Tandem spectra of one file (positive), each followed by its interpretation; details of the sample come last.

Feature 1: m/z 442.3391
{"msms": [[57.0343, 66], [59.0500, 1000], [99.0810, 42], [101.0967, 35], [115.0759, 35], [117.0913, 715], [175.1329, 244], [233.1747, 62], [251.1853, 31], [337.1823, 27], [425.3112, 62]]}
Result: [M+NH4]+ of C21H44O8, probably PPG (7), CC(O)COC(C)COC(C)COC(C)COC(C)COC(C)COC(C)CO. Likely class: Organooxygen compounds. Confidence 0.86. Retention time: 369 s.
Ranked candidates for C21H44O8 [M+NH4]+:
PPG (7), CC(O)COC(C)COC(C)COC(C)COC(C)COC(C)COC(C)CO, p=86%
CC(O)COCC(C)OCC(C)OCC(C)OCC(C)OCC(C)OCC(C)O, p=3%
something else, p=11%
Assigned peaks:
57.0343 C3H5O+
59.0500 C3H7O+
99.0810 C6H11O+
117.0913 C6H13O2+
175.1329 C9H19O3+
233.1747 C12H25O4+
425.3112 C21H45O8+ (loss of NH3)

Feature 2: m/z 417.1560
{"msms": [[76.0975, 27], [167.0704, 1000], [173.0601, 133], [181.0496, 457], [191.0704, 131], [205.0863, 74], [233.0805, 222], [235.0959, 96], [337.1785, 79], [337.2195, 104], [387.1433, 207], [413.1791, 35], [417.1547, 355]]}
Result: [M+H-H2O]+ of C22H26O9; best candidate, uncertain: Ciwujiatone, COc1cc(C(=O)C2COC(c3cc(OC)c(O)c(OC)c3)C2CO)cc(OC)c1O. Likely class: Furanoid lignans. Confidence 0.59. Retention time: 366 s.
Ranked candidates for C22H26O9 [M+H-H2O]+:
Ciwujiatone, COc1cc(C(=O)C2COC(c3cc(OC)c(O)c(OC)c3)C2CO)cc(OC)c1O, p=59%
COc1cc(C2OCC3C2COC3(O)c2cc(OC)c(O)c(OC)c2)cc(OC)c1O (in silico), p=3%
something else, p=38%
Assigned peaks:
167.0704 C9H11O3+
173.0601 C11H9O2+
181.0496 C9H9O4+
191.0704 C11H11O3+
205.0863 C12H13O3+
233.0805 C13H13O4+ (loss of C9H12O4)
235.0959 C13H15O4+ (loss of C9H10O4)
387.1433 C21H23O7+ (loss of CH2O)
417.1547 precursor

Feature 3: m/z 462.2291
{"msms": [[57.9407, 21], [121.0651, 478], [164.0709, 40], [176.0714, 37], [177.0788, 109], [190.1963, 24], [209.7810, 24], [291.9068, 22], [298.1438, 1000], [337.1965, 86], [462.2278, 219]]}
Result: Tentative formulas, best first: C25H33FNO6+ (86% of fragment height); C28H32NO5+ (82% of fragment height). If C25H33FNO6+: main product ions: 337.1965 C23H26FO+, 164.0709 C9H10NO2+. Retention time: 366 s.

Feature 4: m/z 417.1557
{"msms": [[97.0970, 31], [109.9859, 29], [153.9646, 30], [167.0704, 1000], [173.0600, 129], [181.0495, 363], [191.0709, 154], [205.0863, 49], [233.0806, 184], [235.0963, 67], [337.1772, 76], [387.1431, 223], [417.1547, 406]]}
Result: [M+H-H2O]+ of C22H26O9; best candidate, uncertain: Ciwujiatone, COc1cc(C(=O)C2COC(c3cc(OC)c(O)c(OC)c3)C2CO)cc(OC)c1O. Confidence 0.60. Retention time: 365 s.
Ranked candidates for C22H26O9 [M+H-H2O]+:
Ciwujiatone, COc1cc(C(=O)C2COC(c3cc(OC)c(O)c(OC)c3)C2CO)cc(OC)c1O, p=60%
COc1cc(C2OCC3C2COC3(O)c2cc(OC)c(O)c(OC)c2)cc(OC)c1O (in silico), p=3%
something else, p=37%
Assigned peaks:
167.0704 C9H11O3+
173.0600 C11H9O2+
181.0495 C9H9O4+
191.0709 C11H11O3+
205.0863 C12H13O3+
233.0806 C13H13O4+ (loss of C9H12O4)
235.0963 C13H15O4+ (loss of C9H10O4)
387.1431 C21H23O7+ (loss of CH2O)
417.1547 precursor

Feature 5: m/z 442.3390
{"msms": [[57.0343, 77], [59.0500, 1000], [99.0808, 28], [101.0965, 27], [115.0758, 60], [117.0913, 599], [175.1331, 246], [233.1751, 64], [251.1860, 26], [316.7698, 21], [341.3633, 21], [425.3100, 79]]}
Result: [M+NH4]+ of C21H44O8, probably PPG (7), CC(O)COC(C)COC(C)COC(C)COC(C)COC(C)COC(C)CO. Likely class: Organooxygen compounds. Confidence 0.86. Retention time: 368 s.
Ranked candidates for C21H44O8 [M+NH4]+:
PPG (7), CC(O)COC(C)COC(C)COC(C)COC(C)COC(C)COC(C)CO, p=86%
CC(O)COCC(C)OCC(C)OCC(C)OCC(C)OCC(C)OCC(C)O, p=3%
something else, p=11%
Assigned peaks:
57.0343 C3H5O+
59.0500 C3H7O+
115.0758 C6H11O2+
117.0913 C6H13O2+
175.1331 C9H19O3+
233.1751 C12H25O4+
425.3100 C21H45O8+ (loss of NH3)

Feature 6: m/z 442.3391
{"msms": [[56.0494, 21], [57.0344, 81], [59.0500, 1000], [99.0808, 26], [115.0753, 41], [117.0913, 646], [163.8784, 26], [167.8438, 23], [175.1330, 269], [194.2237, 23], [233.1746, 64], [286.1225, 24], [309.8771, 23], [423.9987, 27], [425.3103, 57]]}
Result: [M+NH4]+ of C21H44O8, probably PPG (7), CC(O)COC(C)COC(C)COC(C)COC(C)COC(C)COC(C)CO. Likely class: Organooxygen compounds. Confidence 0.86. Retention time: 367 s.
Ranked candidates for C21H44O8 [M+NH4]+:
PPG (7), CC(O)COC(C)COC(C)COC(C)COC(C)COC(C)COC(C)CO, p=86%
CC(O)COCC(C)OCC(C)OCC(C)OCC(C)OCC(C)OCC(C)O, p=3%
something else, p=11%
Assigned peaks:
57.0344 C3H5O+
59.0500 C3H7O+
115.0753 C6H11O2+
117.0913 C6H13O2+
175.1330 C9H19O3+
233.1746 C12H25O4+
425.3103 C21H45O8+ (loss of NH3)

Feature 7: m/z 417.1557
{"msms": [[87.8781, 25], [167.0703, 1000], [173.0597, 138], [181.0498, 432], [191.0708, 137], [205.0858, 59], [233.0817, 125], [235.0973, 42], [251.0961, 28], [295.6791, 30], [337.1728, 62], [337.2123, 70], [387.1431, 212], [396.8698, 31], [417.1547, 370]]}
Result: [M+H-H2O]+ of C22H26O9; best candidate, uncertain: Ciwujiatone, COc1cc(C(=O)C2COC(c3cc(OC)c(O)c(OC)c3)C2CO)cc(OC)c1O. Confidence 0.59. Retention time: 366 s.
Ranked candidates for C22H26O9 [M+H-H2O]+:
Ciwujiatone, COc1cc(C(=O)C2COC(c3cc(OC)c(O)c(OC)c3)C2CO)cc(OC)c1O, p=59%
COc1cc(C2OCC3C2COC3(O)c2cc(OC)c(O)c(OC)c2)cc(OC)c1O (in silico), p=3%
something else, p=38%
Assigned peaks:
167.0703 C9H11O3+
173.0597 C11H9O2+
181.0498 C9H9O4+
191.0708 C11H11O3+
205.0858 C12H13O3+
233.0817 C13H13O4+ (loss of C9H12O4)
235.0973 C13H15O4+ (loss of C9H10O4)
387.1431 C21H23O7+ (loss of CH2O)
417.1547 precursor

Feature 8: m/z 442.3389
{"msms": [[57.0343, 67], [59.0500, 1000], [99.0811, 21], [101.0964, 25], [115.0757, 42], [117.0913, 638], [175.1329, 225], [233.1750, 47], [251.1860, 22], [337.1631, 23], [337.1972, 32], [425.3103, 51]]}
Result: [M+NH4]+ of C21H44O8, probably PPG (7), CC(O)COC(C)COC(C)COC(C)COC(C)COC(C)COC(C)CO. Likely class: Organooxygen compounds. Confidence 0.86. Retention time: 368 s.
Ranked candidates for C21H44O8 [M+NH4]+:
PPG (7), CC(O)COC(C)COC(C)COC(C)COC(C)COC(C)COC(C)CO, p=86%
CC(O)COCC(C)OCC(C)OCC(C)OCC(C)OCC(C)OCC(C)O, p=3%
something else, p=11%
Assigned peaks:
57.0343 C3H5O+
59.0500 C3H7O+
115.0757 C6H11O2+
117.0913 C6H13O2+
175.1329 C9H19O3+
233.1750 C12H25O4+
425.3103 C21H45O8+ (loss of NH3)

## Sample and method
Organism: Cinnamomum verum
Acquired on: Orbitrap Fusion
Setting: botanical garden, adult live plants
Material: leaf
Project: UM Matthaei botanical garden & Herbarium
